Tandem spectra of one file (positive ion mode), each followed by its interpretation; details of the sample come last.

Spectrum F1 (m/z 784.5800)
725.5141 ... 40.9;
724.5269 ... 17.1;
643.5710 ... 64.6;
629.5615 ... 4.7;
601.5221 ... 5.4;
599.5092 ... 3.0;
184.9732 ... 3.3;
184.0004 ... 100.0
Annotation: Best ion formula, uncertain: C44H83NO8P+. Retention time: 3072 s.

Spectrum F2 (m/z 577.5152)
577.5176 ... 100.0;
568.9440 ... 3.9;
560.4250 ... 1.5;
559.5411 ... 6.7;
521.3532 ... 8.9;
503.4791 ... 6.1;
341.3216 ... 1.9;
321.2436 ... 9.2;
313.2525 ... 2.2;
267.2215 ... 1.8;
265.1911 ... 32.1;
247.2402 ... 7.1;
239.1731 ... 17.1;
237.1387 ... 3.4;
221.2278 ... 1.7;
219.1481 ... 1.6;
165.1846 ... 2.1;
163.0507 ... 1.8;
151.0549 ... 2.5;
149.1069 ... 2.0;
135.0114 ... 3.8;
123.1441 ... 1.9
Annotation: Best ion formula, uncertain: C37H69O4+. A better scan would help confirm this. Retention time: 3068 s.

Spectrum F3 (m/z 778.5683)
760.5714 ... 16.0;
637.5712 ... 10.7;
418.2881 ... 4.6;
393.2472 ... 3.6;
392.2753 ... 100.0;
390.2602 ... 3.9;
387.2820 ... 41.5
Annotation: Best ion formula, uncertain: C45H81NO7P+. A better scan would help confirm this. Retention time: 3042 s.

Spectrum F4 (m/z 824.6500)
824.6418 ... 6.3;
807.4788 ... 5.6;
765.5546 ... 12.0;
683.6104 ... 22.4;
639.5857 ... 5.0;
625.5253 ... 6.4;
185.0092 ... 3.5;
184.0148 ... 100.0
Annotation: Tentatively the lipid PC 40:2 (C48H92NO8P, [M+H-H2O]+). Retention time: 3125 s.
Peak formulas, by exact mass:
  m/z 184.0148 C7H7NO3P+
  m/z 824.6418 C48H91NO7P+ (precursor)

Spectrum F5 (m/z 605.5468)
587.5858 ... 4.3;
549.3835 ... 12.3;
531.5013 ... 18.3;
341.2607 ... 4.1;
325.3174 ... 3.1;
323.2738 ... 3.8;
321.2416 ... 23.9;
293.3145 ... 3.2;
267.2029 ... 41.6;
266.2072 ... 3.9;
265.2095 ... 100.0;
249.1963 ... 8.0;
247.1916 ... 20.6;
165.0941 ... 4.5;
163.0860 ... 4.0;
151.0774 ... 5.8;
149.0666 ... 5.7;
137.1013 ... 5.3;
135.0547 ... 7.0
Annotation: Best ion formula, uncertain: C39H73O4+. A better scan would help confirm this. Retention time: 3025 s.

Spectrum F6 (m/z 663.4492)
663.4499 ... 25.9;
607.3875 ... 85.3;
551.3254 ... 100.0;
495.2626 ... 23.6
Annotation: Tentatively Tris(2,4-di-tert-butylphenyl)phosphate, CC(C)(C)c1ccc(OP(=O)(Oc2ccc(C(C)(C)C)cc2C(C)(C)C)Oc2ccc(C(C)(C)C)cc2C(C)(C)C)c(C(C)(C)C)c1 (C42H63O4P, [M+H]+). Class: Organic phosphoric acids and derivatives. Retention time: 3005 s.
Structure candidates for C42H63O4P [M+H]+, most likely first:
  Tris(2,4-di-tert-butylphenyl)phosphate, CC(C)(C)c1ccc(OP(=O)(Oc2ccc(C(C)(C)C)cc2C(C)(C)C)Oc2ccc(C(C)(C)C)cc2C(C)(C)C)c(C(C)(C)C)c1 (0.50)
  something else (0.50)
Peak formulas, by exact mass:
  m/z 495.2626 C30H40O4P+
  m/z 551.3254 C34H48O4P+
  m/z 607.3875 C38H56O4P+
  m/z 663.4499 C42H64O4P+ (precursor)

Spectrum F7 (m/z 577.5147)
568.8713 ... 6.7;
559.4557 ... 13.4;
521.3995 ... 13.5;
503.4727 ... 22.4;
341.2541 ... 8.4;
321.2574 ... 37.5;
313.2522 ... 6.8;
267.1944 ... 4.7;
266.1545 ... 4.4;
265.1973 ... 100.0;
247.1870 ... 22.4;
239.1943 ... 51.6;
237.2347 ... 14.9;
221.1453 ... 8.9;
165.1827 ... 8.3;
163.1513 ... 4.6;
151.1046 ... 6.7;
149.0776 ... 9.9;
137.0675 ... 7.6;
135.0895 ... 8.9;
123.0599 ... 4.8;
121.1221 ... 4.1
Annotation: Ion formula C37H69O4+; adduct and structure open. A better scan would help confirm this. Retention time: 3127 s.

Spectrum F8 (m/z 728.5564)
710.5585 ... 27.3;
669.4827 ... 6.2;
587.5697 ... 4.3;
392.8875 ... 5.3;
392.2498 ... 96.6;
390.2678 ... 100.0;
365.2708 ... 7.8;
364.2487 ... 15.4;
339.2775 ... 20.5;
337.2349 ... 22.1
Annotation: Best ion formula, uncertain: C41H79NO7P+. A better scan would help confirm this. Retention time: 3079 s.

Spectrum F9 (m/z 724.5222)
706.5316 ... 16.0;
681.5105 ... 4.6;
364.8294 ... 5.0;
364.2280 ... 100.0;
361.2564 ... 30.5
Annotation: Best ion formula, uncertain: C41H75NO7P+. A better scan would help confirm this. Retention time: 3100 s.

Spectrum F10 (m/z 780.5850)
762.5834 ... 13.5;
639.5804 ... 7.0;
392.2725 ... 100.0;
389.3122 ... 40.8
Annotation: Ion formula C45H83NO7P+; adduct and structure open. A better scan would help confirm this. Retention time: 3147 s.

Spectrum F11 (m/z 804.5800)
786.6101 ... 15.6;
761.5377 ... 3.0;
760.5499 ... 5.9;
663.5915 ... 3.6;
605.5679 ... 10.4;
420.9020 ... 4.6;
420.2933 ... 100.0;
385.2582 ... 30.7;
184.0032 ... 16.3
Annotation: Best ion formula, uncertain: C45H84NNaO7P+. This ion alone may not settle the call. Retention time: 3157 s.

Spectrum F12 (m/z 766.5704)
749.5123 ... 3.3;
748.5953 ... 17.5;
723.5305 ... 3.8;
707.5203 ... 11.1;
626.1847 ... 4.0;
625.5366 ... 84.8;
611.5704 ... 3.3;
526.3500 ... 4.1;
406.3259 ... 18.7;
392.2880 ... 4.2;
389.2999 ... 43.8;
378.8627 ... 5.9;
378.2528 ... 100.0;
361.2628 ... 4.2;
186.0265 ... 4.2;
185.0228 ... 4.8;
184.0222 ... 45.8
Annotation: Best ion formula, uncertain: C44H81NO7P+. Retention time: 3004 s.

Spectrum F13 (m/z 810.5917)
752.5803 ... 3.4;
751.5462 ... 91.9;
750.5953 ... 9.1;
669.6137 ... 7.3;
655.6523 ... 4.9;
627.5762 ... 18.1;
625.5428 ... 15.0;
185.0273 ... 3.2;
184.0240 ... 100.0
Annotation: Tentatively the lipid PC 38:4 (C46H84NO8P, [M+H]+). A better scan would help confirm this. Retention time: 3116 s.
Peak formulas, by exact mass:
  m/z 184.0240 C7H6NO5+
  m/z 669.6137 C45H81O3+
  m/z 751.5462 C43H78NO7P+•

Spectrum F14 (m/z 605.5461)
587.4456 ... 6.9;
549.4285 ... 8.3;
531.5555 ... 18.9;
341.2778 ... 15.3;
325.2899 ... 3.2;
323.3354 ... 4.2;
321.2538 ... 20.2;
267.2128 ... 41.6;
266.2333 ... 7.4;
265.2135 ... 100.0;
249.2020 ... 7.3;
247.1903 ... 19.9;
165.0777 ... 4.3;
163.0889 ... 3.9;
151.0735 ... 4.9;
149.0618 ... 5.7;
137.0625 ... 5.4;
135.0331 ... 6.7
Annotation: Ion formula C39H73O4+; adduct and structure open. A better scan would help confirm this. Retention time: 3149 s.

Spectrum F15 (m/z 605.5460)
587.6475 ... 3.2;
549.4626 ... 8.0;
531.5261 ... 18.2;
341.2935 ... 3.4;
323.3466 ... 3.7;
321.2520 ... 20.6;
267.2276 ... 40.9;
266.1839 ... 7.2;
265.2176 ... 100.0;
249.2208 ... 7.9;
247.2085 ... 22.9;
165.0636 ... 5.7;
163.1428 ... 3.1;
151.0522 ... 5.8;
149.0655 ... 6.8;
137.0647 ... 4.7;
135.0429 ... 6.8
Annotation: Best ion formula, uncertain: C39H73O4+. Retention time: 3083 s.

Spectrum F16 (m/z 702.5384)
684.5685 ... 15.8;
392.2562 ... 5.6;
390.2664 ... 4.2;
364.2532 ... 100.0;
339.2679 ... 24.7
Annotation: Best ion formula, uncertain: C39H77NO7P+. Retention time: 3073 s.

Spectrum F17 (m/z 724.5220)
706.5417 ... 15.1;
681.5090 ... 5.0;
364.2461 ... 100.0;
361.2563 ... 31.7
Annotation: Best ion formula, uncertain: C41H75NO7P+. Class: Glycerophospholipids. A better scan would help confirm this. Retention time: 3032 s.
Peak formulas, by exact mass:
  m/z 364.2461 C21H34NO4+

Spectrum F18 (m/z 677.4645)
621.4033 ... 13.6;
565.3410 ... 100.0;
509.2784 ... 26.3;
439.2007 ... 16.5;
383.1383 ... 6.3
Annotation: Best ion formula, uncertain: C43H66O4P+. Retention time: 3150 s.
Peak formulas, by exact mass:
  m/z 383.1383 C22H24O4P+
  m/z 439.2007 C26H32O4P+
  m/z 509.2784 C31H42O4P+
  m/z 565.3410 C35H50O4P+
  m/z 621.4033 C39H58O4P+

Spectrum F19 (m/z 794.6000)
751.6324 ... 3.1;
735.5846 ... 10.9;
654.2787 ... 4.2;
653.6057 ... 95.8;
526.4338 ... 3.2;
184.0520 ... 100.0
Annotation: Tentatively the lipid PC 38:3 (C46H86NO8P, [M+H-H2O]+). Retention time: 3047 s.

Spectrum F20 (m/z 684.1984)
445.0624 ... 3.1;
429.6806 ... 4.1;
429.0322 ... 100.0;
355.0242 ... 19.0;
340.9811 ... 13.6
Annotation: Likely siloxane background ion. A better scan would help confirm this. Retention time: 3098 s.

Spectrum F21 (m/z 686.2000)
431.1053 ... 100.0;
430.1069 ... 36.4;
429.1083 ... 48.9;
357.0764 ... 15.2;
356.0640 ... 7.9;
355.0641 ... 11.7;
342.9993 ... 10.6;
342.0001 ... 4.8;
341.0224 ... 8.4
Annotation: Likely siloxane background ion. A better scan would help confirm this. Retention time: 3102 s.

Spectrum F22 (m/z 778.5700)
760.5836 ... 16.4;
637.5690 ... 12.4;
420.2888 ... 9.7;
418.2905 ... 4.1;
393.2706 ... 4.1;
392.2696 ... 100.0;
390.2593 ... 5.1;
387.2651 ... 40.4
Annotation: Ion formula C45H81NO7P+; adduct and structure open. Class: Glycerophospholipids. A better scan would help confirm this. Retention time: 3104 s.
Peak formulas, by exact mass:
  m/z 420.2888 C28H38NO2+

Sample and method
Sample origin: Homo sapiens
Mass spectrometer: LTQ Orbitrap Velos
Preparation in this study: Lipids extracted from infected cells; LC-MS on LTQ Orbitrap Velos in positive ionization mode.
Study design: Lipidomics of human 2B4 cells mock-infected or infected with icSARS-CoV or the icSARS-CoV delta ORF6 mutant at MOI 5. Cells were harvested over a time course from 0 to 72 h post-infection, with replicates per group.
This injection: method: lipidomics, positive ionization, LTQ Orbitrap Velos; treatment: icSARS-CoV infection; strain: 2B4; material: cells; dose: MOI 5; time: 0 h post-infection
Study: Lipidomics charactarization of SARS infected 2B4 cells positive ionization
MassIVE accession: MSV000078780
